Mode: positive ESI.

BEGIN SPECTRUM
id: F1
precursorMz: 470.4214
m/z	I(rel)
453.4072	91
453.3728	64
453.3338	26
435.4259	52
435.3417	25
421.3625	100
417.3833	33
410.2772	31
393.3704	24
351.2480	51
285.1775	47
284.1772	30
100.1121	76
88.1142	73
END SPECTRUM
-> By mass alone: 100.1121 C6H14N+. No formula scored well. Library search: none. Retention 4.2 min.

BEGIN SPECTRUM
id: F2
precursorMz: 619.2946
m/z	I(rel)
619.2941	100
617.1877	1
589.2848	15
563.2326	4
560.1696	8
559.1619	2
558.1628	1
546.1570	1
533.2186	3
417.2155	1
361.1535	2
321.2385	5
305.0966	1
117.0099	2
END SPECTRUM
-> Losses from the precursor: CH2O to 589.2848, C4H8 to 563.2326. No formula scored well. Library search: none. Retention 4.3 min.

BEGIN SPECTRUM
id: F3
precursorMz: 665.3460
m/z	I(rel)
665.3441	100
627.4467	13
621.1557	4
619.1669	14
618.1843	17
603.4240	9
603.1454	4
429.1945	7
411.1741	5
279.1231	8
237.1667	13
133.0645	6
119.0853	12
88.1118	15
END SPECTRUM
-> By mass alone: 119.0853 C9H11+, 88.1118 C5H14N+. No formula scored well. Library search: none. Retention 4.3 min.

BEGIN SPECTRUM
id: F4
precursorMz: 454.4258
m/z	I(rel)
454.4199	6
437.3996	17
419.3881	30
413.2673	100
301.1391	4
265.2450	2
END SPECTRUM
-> C28H56NO3+; most likely C28H52O3 as [M+NH4]+. No structure assigned. Much of the strong signal is not assigned to this ion. Retention 4.5 min.

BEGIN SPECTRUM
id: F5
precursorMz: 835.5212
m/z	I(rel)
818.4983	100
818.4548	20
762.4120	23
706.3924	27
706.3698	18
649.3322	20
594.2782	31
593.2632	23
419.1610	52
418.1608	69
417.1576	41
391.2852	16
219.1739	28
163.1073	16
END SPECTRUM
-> Losses from the precursor: NH3 to 818.4983. By mass alone: 163.1073 C6H15N2O3+. No formula scored well. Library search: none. Retention 4.5 min.

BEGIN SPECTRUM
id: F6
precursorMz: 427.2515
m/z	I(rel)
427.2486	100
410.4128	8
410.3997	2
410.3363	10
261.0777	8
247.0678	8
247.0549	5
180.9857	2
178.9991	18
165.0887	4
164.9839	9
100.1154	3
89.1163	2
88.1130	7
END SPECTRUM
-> By mass alone: 88.1130 C5H14N+. No formula scored well. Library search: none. Retention 4.5 min.

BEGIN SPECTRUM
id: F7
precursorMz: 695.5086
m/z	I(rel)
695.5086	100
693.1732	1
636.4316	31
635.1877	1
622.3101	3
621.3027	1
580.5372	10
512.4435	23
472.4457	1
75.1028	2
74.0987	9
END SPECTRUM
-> The ion is C37H73N2NaO6P+. Retention 4.6 min.

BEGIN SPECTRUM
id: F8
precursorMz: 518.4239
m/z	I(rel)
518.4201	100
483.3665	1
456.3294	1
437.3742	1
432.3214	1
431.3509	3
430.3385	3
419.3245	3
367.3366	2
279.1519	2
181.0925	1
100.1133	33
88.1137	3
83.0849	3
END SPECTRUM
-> By mass alone: 100.1133 C6H14N+, 83.0849 C6H11+. No formula scored well. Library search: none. Retention 4.9 min.

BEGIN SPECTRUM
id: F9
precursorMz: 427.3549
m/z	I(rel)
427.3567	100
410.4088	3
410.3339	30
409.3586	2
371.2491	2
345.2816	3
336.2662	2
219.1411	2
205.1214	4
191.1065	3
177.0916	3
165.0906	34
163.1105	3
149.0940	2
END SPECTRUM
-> Best ion formula, uncertain: C29H47O2+. Another ion of the same compound would help confirm this. Estimated probability 0.58. Retention 4.9 min.
Peak assignments: 427.3567: precursor; 345.2816: C23H37O2+ (C6H10 lost); 205.1214: C13H17O2+; 191.1065: C12H15O2+; 177.0916: C11H13O2+; 165.0906: C10H13O2+

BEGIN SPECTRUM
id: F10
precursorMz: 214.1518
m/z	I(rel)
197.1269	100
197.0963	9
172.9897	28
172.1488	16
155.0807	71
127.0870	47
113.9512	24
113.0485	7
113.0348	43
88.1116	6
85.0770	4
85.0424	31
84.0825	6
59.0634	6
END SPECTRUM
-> Losses from the precursor: NH3 to 197.1269. By mass alone: 88.1116 C5H14N+. No formula scored well. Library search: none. Retention 4.9 min.

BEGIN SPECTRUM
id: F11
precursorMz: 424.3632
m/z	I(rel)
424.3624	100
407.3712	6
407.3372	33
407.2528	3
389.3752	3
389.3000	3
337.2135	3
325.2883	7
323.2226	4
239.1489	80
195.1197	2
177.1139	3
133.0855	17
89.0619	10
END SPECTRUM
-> Best ion formula, uncertain: C22H50NO6+. This spectrum alone may not be enough to confirm it. Estimated probability 0.63. Retention 5.0 min.
Candidates for C22H46O6 [M+NH4]+, with the chance of each: 0.39 Laureth-5, CCCCCCCCCCCCOCCOCCOCCOCCOCCO; 0.61 other
Peak assignments: 424.3624: precursor; 407.3372: C22H47O6+ (NH3 lost); 239.1489: C10H23O6+

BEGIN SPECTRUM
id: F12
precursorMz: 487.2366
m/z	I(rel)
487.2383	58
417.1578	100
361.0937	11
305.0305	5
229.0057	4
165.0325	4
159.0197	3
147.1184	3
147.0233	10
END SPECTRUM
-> C24H41O6P2+; most likely C24H40O6P2 as [M+H]+. No structure assigned. Estimated probability 0.78. Retention 5.1 min.
Candidates for C24H40O6P2 [M+H]+, with the chance of each: 0.20 CC(C)(C)COP1OCC2(CO1)COP(Oc1ccc(C(C)(C)C)cc1C(C)(C)C)OC2 (in silico); 0.80 other
Peak assignments: 487.2383: precursor; 417.1578: C19H31O6P2+ (C5H10 lost)

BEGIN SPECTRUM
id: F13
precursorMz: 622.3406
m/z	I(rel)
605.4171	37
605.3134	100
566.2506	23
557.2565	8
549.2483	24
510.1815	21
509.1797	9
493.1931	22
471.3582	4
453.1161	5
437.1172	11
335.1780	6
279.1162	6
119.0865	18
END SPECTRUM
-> Losses from the precursor: NH3 to 605.3134. By mass alone: 119.0865 C9H11+. No formula scored well. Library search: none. Retention 5.1 min.

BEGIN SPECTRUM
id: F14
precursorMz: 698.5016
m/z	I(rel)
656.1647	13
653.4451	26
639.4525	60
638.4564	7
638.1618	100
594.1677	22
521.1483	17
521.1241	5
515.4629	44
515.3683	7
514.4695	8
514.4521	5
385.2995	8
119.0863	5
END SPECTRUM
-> Losses from the precursor: C2H7N to 653.4451. By mass alone: 119.0863 C9H11+. No formula scored well. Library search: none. Retention 5.4 min.

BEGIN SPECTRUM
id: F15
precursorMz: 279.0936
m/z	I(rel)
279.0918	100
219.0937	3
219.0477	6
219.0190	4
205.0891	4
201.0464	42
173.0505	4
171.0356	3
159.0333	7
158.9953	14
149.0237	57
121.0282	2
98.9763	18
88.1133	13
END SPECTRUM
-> The ion is C18H16OP+. Retention 5.5 min.

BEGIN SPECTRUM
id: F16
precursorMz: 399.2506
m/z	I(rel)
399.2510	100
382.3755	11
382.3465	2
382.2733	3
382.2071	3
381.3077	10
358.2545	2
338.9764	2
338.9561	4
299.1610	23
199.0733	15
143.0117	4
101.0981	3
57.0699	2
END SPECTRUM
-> The ion is C18H40O7P+. A better scan would help confirm this. Retention 5.5 min.

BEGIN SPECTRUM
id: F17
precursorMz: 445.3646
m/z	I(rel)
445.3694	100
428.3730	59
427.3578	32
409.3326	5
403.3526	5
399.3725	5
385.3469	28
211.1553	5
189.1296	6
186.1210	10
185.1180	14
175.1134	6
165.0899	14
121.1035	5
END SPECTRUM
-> Best ion formula, uncertain: C29H49O3+. A better scan would help confirm this. Retention 5.5 min.

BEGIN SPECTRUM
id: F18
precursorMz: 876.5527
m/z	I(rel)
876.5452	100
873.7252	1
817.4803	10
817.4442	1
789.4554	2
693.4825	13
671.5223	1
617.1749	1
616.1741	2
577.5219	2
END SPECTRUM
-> C50H80NNaO8P+; most likely C50H80NO8P as [M+Na]+. No structure assigned. Likely class: Glycerophospholipids. Estimated probability 0.88. Retention 5.8 min.
Peak assignments: 876.5452: precursor; 817.4803: C47H71NaO8P+ (C3H9N lost); 577.5219: C37H69O4+

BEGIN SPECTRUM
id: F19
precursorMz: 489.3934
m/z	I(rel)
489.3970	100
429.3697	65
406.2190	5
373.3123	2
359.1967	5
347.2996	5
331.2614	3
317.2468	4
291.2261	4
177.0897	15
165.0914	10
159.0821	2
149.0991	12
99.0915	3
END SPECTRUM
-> The ion is C31H53O4+. A better scan would help confirm this. Retention 5.9 min.

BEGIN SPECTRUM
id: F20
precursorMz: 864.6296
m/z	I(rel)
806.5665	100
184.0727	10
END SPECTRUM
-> Tentatively the lipid Hex2Cer 34:1;O2 (C46H87NO13, [M+H]+). The selected precursor is its M+2 isotope peak. Estimated probability 0.66. Retention 5.9 min.

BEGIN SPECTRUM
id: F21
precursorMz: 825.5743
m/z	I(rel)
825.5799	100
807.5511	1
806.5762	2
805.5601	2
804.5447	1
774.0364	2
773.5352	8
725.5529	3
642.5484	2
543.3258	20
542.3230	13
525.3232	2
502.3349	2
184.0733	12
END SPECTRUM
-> Best ion formula, uncertain: C45H82N2O9P+. Estimated probability 0.76. Retention 6.1 min.
Peak assignments: 825.5799: precursor; 773.5352: C45H76NO7P+•; 642.5484: C41H72NO4+; 542.3230: C28H49NO7P+; 184.0733: C5H15NO4P+

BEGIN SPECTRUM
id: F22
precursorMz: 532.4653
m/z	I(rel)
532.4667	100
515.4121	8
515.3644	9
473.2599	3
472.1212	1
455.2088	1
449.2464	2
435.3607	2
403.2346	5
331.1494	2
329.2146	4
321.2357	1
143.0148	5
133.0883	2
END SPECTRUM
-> The ion is C32H63NNaO3+. Another ion of the same compound would help confirm this. Retention 6.2 min.

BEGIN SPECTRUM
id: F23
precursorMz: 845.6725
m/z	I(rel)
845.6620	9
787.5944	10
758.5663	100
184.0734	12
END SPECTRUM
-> Best ion formula, uncertain: C47H94N2O8P+. Retention 6.5 min.
Peak assignments: 787.5944: C43H84N2O8P+ (C4H10 lost); 758.5663: C42H81NO8P+ (C5H13N lost); 184.0734: C5H15NO4P+

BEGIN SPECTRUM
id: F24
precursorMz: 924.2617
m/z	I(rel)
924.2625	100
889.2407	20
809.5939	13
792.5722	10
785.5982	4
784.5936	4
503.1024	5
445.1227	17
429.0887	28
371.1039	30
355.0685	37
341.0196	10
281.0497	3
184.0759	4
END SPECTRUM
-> Reads as siloxane background ion. Estimated probability 0.95. Retention 6.7 min.

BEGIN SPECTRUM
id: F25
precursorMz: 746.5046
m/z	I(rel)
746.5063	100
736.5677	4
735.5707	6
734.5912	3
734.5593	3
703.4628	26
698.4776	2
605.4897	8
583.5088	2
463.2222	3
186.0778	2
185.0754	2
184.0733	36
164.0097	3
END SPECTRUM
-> Best ion formula, uncertain: C41H74NNaO7P+. Estimated probability 0.61. Retention 6.7 min.
Peak assignments: 746.5063: precursor; 605.4897: C39H66NaO3+; 463.2222: C23H37NaO6P+

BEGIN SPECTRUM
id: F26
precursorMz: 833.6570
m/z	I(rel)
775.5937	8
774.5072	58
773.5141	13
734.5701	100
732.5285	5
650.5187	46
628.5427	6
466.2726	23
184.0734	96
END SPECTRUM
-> Tentatively the lipid SM 44:6;O2 (C49H89N2O6P, [M+H]+). Estimated probability 0.55. Retention 6.8 min.
Peak assignments: 734.5701: C43H79N2O5P+•; 732.5285: C43H75NO6P+; 628.5427: C37H75NO4P+; 466.2726: C25H41NO5P+; 184.0734: C5H15NO4P+

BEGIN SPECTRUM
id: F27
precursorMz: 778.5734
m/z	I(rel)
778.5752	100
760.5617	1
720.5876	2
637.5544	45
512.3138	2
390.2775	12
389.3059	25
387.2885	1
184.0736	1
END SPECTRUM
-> The ion is C45H81NO7P+. Retention 7.3 min.

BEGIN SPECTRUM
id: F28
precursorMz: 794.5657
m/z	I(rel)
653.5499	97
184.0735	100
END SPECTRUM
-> Best ion formula, uncertain: C45H81NO8P+. Likely class: Glycerophospholipids. Estimated probability 0.82. Retention 7.3 min.
Peak assignments: 653.5499: C43H73O4+; 184.0735: C5H15NO4P+

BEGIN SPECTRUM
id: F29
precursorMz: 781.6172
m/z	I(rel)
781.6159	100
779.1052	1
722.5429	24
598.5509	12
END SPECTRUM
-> C43H87N2NaO6P+; most likely C43H87N2O6P as [M+Na]+. No structure assigned. Likely class: Sphingolipids. Estimated probability 0.98. Retention 7.4 min.
Peak assignments: 781.6159: precursor; 722.5429: C40H78NNaO6P+ (C3H9N lost)

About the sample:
Organism: Homo sapiens
Sample metadata: material: postmortem serum; method: positive mode; clinical group: Sudden Infant Death Syndrome
Title: Metabolomics Workbench ST000673 - GNPS - Lipidomics in (SIDS) Sudden Infant Death Syndrome
